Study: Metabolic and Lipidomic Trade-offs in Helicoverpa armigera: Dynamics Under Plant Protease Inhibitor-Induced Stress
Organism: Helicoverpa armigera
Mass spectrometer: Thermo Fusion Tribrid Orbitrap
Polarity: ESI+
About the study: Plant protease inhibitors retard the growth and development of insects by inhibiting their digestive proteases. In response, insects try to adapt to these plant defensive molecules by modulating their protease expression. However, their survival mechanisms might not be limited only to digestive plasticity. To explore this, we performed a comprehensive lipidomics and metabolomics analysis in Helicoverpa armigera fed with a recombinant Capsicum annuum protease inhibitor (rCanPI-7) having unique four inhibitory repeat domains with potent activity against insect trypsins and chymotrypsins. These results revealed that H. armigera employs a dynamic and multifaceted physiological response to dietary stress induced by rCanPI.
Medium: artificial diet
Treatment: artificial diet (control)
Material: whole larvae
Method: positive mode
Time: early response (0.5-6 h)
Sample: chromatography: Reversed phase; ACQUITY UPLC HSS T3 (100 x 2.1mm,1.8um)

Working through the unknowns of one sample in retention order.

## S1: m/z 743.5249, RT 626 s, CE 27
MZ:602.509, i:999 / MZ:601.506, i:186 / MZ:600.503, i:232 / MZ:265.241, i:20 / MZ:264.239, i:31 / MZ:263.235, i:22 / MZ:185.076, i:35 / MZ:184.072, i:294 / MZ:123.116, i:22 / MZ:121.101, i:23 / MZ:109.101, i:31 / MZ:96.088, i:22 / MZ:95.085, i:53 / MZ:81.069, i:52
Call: Fragments with one fitting formula: 95.085 C7H11+, 81.069 C6H9+.

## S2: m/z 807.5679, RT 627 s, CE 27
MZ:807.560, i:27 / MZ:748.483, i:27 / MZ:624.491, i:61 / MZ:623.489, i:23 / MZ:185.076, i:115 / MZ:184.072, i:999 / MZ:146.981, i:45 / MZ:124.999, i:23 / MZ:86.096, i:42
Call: A weak lead: PC 38:6, C46H80NO8P, [M+H]+. What was isolated is the M+1 isotope of that ion.

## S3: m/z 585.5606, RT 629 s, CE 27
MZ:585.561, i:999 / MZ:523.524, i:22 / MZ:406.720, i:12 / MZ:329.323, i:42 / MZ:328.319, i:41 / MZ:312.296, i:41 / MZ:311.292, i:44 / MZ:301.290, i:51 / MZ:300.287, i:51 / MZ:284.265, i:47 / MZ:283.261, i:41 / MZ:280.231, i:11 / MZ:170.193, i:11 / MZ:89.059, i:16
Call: Ion formula probably C36H74NO4+. What was isolated is the M+1 isotope of that ion.

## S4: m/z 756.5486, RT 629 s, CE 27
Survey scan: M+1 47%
MZ:184.072, i:999, assignment:C5H15NO4P+ / MZ:86.096, i:27
Call: Likely formula C42H78NO8P ([M+H]+, ion C42H79NO8P+). Class: Glycerophospholipids.

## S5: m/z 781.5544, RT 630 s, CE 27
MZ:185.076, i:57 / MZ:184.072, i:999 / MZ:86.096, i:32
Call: Likely the lipid PC 36:5 (C44H78NO8P, [M+H]+). What was isolated is the M+1 isotope of that ion.

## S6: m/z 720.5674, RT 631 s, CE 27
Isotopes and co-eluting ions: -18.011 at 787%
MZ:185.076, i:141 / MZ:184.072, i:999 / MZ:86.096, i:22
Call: Likely the lipid SM 34:1;O3 (C39H79N2O7P, [M+H]+). What was isolated is the M+1 isotope of that ion.

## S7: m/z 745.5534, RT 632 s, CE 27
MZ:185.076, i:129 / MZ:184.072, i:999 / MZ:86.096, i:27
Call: Ion formula probably C41H79NO8P+.

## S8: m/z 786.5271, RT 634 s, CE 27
MZ:601.515, i:140, assignment:C39H69O4+ / MZ:187.080, i:94 / MZ:186.076, i:409, assignment:C8H12NO4+ / MZ:185.076, i:404 / MZ:184.072, i:999, assignment:C5H15NO4P+ / MZ:124.999, i:22 / MZ:86.096, i:37
Call: Likely the lipid PS 36:3 (C42H76NO10P, [M+H]+). A better scan would help confirm this. The spectrum may be mixed.
